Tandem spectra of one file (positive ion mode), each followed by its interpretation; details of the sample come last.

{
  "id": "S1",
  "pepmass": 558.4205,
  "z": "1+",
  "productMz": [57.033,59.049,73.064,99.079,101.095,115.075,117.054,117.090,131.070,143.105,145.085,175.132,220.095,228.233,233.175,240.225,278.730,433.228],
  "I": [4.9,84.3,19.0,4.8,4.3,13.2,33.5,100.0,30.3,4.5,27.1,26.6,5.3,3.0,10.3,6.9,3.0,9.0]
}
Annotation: Likely PPG (9), CC(O)COC(C)COC(C)COC(C)COC(C)COC(C)COC(C)COC(C)COC(C)CO (C27H56O10, [M+NH4]+). Class: Organooxygen compounds. Retention 7.8 min.
Ranked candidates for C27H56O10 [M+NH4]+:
PPG (9), CC(O)COC(C)COC(C)COC(C)COC(C)COC(C)COC(C)COC(C)COC(C)CO (0.88)
something else (0.12)
Peak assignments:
57.033: C3H5O+
59.049: C3H7O+
73.064: C4H9O+
99.079: C6H11O+
101.095: C6H13O+
115.075: C6H11O2+
117.054: C5H9O3+
117.090: C6H13O2+
131.070: C6H11O3+
143.105: C8H15O2+
145.085: C7H13O3+
175.132: C9H19O3+

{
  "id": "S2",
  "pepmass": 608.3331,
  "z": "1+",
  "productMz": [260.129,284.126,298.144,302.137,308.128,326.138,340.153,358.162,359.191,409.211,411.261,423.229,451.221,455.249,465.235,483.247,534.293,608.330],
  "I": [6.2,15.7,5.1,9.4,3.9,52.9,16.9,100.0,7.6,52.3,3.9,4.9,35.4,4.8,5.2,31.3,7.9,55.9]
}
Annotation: Candidate ion formulas, none certain: C34H46N3O7+ (87% of fragment height). Retention 7.9 min.

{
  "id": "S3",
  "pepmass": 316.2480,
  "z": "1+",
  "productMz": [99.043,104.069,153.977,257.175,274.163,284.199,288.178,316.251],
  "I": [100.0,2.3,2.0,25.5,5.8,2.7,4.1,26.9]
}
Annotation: Ion formula probably C17H34NO4+. This scan alone may not settle the call. Retention 7.9 min.
Peak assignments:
99.043: C5H7O2+

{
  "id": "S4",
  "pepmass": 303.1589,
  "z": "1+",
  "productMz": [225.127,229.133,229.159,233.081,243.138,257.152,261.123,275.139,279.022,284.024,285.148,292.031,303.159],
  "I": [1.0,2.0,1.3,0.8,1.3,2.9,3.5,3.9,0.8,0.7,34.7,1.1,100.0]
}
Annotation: C18H23O4+; most likely C18H22O4 as [M+H]+. No structure assigned. Retention 7.9 min.
Ranked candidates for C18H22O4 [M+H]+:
CC1(C)CCCC2(C)c3cc(O)c(C(=O)O)cc3C(=O)CC12 (in silico) (0.05)
Compound3 from S.guyanensis, CC1(C)C(=O)CCC2(C)c3cc(O)c(C(=O)O)cc3CCC12 (0.05)
CC1=C2C=C3CCC4C(C)(C)OC(=O)C4(C)C3CC2OC1=O (0.04)
CC1=CC2c3c(cc(C)c(C(=O)O)c3O)OC(C)(C)C2CC1 (0.03)
something else (0.83)
Peak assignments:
257.152: C17H21O2+ (CH2O2 lost)
285.148: C18H21O3+ (H2O lost)
303.159: precursor

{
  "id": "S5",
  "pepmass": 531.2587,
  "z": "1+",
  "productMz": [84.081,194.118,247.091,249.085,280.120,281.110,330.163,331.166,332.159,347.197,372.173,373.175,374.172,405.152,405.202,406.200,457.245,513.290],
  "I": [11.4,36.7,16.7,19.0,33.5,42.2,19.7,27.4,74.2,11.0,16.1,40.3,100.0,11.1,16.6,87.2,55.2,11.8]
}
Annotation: By mass alone: 84.081 C5H10N+. Retention 7.9 min.

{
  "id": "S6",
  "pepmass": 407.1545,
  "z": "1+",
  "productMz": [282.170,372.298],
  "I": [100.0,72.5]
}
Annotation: Ion formula probably C17H27O11+. Another ion of the same compound would help confirm this. Retention 7.9 min.

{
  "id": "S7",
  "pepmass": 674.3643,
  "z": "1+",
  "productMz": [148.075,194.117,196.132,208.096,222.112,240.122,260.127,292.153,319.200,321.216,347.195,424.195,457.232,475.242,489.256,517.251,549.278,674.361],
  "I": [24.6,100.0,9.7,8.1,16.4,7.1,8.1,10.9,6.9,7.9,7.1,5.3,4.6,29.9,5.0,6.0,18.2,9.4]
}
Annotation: Candidate ion formulas, none certain: C35H52N3O10+ (100% of fragment height). Retention 7.9 min.

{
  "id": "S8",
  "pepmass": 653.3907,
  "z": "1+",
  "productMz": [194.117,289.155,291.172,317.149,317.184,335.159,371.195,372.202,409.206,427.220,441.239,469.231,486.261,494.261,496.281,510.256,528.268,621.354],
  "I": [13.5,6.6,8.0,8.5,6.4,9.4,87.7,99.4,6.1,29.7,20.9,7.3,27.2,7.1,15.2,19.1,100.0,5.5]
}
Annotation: Ion formula probably C36H53N4O7+. This scan alone may not settle the call. Retention 8.0 min.
Peak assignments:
194.117: C11H16NO2+
317.149: C17H21N2O4+
317.184: C18H25N2O3+
335.159: C17H23N2O5+
371.195: C21H27N2O4+
372.202: C21H28N2O4+•
409.206: C19H29N4O6+
427.220: C24H31N2O5+
469.231: C26H33N2O6+
496.281: C33H38NO3+
510.256: C28H36N3O6+
528.268: C28H38N3O7+

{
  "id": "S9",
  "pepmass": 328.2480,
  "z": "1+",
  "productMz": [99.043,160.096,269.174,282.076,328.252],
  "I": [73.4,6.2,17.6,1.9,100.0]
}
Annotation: Mass differences fit C3H9N to 269.174. Candidate ion formulas, none certain: C18H34NO4+ (48% of fragment height). Assuming C18H34NO4+: assigned ions: 269.174 C15H25O4+, 160.096 C7H14NO3+, 99.043 C5H7O2+. Retention 8.0 min.

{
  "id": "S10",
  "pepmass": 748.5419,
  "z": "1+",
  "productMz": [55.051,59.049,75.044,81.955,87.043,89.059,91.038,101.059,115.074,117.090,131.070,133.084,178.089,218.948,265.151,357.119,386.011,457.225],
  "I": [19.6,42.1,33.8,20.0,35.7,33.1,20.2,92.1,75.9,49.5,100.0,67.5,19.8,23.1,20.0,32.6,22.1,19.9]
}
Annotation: C36H78NO14+; most likely C36H74O14 as [M+NH4]+. No structure assigned. This scan alone may not settle the call. Retention 8.1 min.
Peak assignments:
59.049: C3H7O+
75.044: C3H7O2+
87.043: C4H7O2+
89.059: C4H9O2+
91.038: C3H7O3+
101.059: C5H9O2+
115.074: C6H11O2+
117.090: C6H13O2+
131.070: C6H11O3+
133.084: C6H13O3+

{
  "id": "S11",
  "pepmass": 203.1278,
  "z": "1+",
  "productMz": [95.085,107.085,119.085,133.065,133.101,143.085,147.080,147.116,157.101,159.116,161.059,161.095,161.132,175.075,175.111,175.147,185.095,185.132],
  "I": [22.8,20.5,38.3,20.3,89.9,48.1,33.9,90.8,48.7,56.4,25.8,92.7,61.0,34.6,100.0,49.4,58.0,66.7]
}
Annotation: Ion formula probably C10H19O4+. May be an in-source fragment. Retention 8.1 min.

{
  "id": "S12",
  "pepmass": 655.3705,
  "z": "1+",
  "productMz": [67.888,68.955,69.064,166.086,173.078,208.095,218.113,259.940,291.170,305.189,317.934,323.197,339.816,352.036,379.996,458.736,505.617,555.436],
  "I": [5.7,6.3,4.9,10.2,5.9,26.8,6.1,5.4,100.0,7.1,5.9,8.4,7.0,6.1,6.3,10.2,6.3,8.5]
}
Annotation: Ion formula probably C35H51N4O8+. Retention 8.1 min.
Peak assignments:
166.086: C9H12NO2+
208.095: C11H14NO3+
218.113: C8H16N3O4+
291.170: C16H23N2O3+
305.189: C22H25O+

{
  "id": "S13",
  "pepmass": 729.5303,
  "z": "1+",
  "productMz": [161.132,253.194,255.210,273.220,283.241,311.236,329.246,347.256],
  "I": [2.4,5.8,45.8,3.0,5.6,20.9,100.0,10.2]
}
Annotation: Ion formula probably C44H73O8+. Class: Steroids and steroid derivatives. Retention 8.1 min.
Ranked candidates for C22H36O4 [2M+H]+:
Bis-nor-chenodeoxycholic-acid, CC(C(=O)O)C1CCC2C3C(O)CC4CC(O)CCC4(C)C3CCC12C (0.25)
Dinordeoxycholic acid, CC(C(=O)O)C1CCC2C3CCC4CC(O)CCC4(C)C3CC(O)C12C (0.09)
CC1CC2C(C(O)CC3CC(O)CCC32C)C2CCC(C(C)C(=O)O)C12 (0.03)
something else (0.63)
Peak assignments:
253.194: C19H25+
255.210: C19H27+
283.241: C21H31+
311.236: C22H31O+
329.246: C22H33O2+
347.256: C22H35O3+

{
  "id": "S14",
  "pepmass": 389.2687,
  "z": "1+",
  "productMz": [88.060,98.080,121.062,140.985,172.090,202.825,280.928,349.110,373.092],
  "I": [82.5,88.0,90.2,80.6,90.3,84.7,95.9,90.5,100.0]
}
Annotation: The ion is C24H37O4+. This scan alone may not settle the call. Retention 8.2 min.

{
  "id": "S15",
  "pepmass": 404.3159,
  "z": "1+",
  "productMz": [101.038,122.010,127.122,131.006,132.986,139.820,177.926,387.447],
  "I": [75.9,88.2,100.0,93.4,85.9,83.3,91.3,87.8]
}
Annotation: Ion formula probably C25H42NO3+. Retention 8.2 min.

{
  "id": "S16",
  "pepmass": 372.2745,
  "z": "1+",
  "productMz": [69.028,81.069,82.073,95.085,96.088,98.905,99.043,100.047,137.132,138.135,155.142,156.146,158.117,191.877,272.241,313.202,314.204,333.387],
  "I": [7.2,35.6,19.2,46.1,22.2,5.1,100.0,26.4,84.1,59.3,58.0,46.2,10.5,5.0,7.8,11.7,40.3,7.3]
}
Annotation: The ion is C20H38NO5+. This scan alone may not settle the call. Retention 8.2 min.
Peak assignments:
81.069: C6H9+
95.085: C7H11+
99.043: C5H7O2+
137.132: C10H17+
155.142: C10H19O+
158.117: C8H16NO2+

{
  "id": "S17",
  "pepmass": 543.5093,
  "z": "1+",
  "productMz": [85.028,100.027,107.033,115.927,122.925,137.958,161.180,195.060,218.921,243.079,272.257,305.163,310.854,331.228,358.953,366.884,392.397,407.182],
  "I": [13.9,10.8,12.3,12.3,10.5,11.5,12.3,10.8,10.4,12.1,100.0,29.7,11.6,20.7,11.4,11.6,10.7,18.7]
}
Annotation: Ion formula probably C32H67N2O4+. Retention 8.3 min.

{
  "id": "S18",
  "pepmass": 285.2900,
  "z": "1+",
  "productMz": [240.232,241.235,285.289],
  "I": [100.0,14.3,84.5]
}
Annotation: C17H37N2O+; most likely C17H36N2O as [M+H]+. No structure assigned. Retention 8.3 min.
Ranked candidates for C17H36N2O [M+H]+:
N-[3-(Dimethylamino)propyl]dodecanamide, CCCCCCCCCCCC(=O)NCCCN(C)C (0.40)
N-[2-(dimethylamino)ethyl]tridecanamide, CCCCCCCCCCCCC(=O)NCCN(C)C (0.07)
N-[3-(ethylamino)propyl]dodecanamide, CCCCCCCCCCCC(=O)NCCCNCC (0.05)
something else (0.48)
Peak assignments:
240.232: C15H30NO+ (C2H7N lost)
285.289: precursor

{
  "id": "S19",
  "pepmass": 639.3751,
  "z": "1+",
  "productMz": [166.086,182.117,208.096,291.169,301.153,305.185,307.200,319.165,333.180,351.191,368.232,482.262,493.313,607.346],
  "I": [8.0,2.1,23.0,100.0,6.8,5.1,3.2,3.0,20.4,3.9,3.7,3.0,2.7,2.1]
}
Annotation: By mass alone: 166.086 C9H12NO2+. Candidate ion formulas, none certain: C35H51N4O7+ (94% of fragment height). Retention 8.3 min.

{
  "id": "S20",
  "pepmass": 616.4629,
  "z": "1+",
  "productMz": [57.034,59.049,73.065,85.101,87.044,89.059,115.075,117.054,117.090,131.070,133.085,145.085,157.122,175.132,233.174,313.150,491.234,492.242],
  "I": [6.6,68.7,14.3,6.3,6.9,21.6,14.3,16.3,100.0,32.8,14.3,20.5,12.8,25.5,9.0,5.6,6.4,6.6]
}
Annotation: Tentatively PPG (10), CC(O)COC(C)COC(C)COC(C)COC(C)COC(C)COC(C)COC(C)COC(C)COC(C)CO (C30H62O11, [M+NH4]+). Retention 8.3 min.
Ranked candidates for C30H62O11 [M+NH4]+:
PPG (10), CC(O)COC(C)COC(C)COC(C)COC(C)COC(C)COC(C)COC(C)COC(C)COC(C)CO (0.51)
something else (0.49)
Peak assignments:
57.034: C3H5O+
59.049: C3H7O+
73.065: C4H9O+
85.101: C6H13+
87.044: C4H7O2+
89.059: C4H9O2+
115.075: C6H11O2+
117.054: C5H9O3+
117.090: C6H13O2+
131.070: C6H11O3+
133.085: C6H13O3+
145.085: C7H13O3+
157.122: C9H17O2+
175.132: C9H19O3+
233.174: C12H25O4+

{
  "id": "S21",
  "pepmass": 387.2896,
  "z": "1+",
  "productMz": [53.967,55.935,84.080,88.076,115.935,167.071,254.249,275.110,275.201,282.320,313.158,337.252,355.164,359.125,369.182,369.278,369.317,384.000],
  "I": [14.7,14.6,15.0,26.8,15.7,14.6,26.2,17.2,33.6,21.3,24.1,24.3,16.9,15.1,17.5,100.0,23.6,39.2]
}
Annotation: Mass differences fit H2O to 369.278. By mass alone: 88.076 C4H10NO+, 84.080 C5H10N+. Retention 8.3 min.

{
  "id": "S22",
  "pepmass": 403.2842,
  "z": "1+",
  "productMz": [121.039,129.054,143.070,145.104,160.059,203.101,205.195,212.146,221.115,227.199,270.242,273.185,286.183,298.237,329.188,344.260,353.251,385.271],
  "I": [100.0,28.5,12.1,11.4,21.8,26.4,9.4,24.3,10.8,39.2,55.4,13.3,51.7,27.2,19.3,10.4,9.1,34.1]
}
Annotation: The ion is C25H39O4+. This scan alone may not settle the call. Retention 8.4 min.

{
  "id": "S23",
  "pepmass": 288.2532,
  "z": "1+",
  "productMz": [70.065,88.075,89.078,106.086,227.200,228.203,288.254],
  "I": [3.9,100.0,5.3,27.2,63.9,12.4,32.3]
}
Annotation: [M+H]+ of C16H33NO3; a weak lead is Lauryl diethanolamide, CCCCCCCCCCCC(=O)N(CCO)CCO or something close to it. Retention 8.4 min.
Ranked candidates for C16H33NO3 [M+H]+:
Lauryl diethanolamide, CCCCCCCCCCCC(=O)N(CCO)CCO (0.61)
2-(2-hydroxyethylamino)ethyl dodecanoate, CCCCCCCCCCCC(=O)OCCNCCO (0.06)
something else (0.33)
Peak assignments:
88.075: C4H10NO+
106.086: C4H12NO2+
227.200: C14H27O2+ (C2H7NO lost)
288.254: precursor

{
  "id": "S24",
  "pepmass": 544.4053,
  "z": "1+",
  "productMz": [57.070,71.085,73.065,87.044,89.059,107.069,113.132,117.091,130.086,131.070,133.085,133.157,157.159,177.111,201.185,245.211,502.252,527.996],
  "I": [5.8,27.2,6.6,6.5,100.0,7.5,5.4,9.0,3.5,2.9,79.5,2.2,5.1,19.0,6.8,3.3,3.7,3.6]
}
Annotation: Tentatively CCCCCCCCOCCOCCOCCOCCOCCOCCOCCOCCOCCO (C26H54O10, [M+NH4]+). Class: Organooxygen compounds. Retention 8.6 min.
Ranked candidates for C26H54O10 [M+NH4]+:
CCCCCCCCOCCOCCOCCOCCOCCOCCOCCOCCOCCO (0.57)
CCCCC(CC)COCCOCCOCCOCCOCCOCCOCCOCCOCCO (0.07)
something else (0.36)
Peak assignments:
57.070: C4H9+
71.085: C5H11+
73.065: C4H9O+
87.044: C4H7O2+
89.059: C4H9O2+
107.069: C4H11O3+
113.132: C8H17+
117.091: C6H13O2+
133.085: C6H13O3+
157.159: C10H21O+
177.111: C8H17O4+

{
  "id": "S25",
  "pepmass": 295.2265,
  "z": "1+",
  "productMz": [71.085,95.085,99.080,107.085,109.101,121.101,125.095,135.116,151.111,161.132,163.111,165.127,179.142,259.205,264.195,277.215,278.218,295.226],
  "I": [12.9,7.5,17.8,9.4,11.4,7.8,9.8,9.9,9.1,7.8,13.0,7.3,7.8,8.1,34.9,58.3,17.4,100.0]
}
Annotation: C18H31O3+; most likely C18H30O3 as [M+H]+. No structure assigned. Retention 8.7 min.
Peak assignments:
71.085: C5H11+
95.085: C7H11+
99.080: C6H11O+
107.085: C8H11+
109.101: C8H13+
121.101: C9H13+
125.095: C8H13O+
135.116: C10H15+
151.111: C10H15O+
161.132: C12H17+
163.111: C11H15O+
165.127: C11H17O+
179.142: C12H19O+
259.205: C18H27O+ (2 H2O lost)
277.215: C18H29O2+ (H2O lost)
295.226: precursor

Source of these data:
Source given for the study: environmental samples
MS platform: LTQ Orbitrap Elite
Site: Tijuana River
Method: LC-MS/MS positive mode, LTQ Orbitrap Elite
Latitude and longitude as deposited: 32.55 N, 117.08 W
Extract: PPL solid-phase extraction
Setting: river water (Tijuana River)
Material: seawater or river water
Project: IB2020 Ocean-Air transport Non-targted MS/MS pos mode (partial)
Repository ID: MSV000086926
